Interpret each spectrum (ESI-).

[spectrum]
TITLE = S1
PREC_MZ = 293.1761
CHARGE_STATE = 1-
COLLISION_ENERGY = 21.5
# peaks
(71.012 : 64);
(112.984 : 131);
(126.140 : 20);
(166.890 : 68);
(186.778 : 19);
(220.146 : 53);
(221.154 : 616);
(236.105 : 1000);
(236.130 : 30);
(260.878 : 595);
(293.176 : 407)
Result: Ion C17H25O4-, likely [M-H]- of C17H26O4; structure open. This scan alone may not settle the call. Eluted at 34.0 min.
Annotated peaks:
293.176: precursor
236.105: C13H16O4-•
221.154: C14H21O2- (loss of C3H4O2)

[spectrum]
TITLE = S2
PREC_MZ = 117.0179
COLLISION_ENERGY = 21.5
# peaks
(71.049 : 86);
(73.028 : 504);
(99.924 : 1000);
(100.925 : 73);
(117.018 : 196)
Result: Likely inorganic or metal-containing ion. The spectrum may be mixed. Eluted at 34.0 min.

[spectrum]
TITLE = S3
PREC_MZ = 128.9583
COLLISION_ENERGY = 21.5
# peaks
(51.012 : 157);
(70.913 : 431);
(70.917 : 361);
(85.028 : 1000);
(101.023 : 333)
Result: Likely inorganic or metal-containing ion. This scan alone may not settle the call. The spectrum may be mixed. Eluted at 34.0 min.

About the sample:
Organism: Solanum lycopersicum
Instrument: Thermo Q Exactive Plus Orbitrap
Study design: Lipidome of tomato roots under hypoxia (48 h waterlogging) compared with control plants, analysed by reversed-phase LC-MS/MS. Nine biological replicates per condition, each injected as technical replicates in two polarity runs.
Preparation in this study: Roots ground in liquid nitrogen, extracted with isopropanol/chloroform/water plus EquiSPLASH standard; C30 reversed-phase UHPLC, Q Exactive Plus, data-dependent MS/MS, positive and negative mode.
Treatment: control (no waterlogging)
Strain: Moneymaker
Material: roots
Method: C30 reversed phase, negative mode
Extract: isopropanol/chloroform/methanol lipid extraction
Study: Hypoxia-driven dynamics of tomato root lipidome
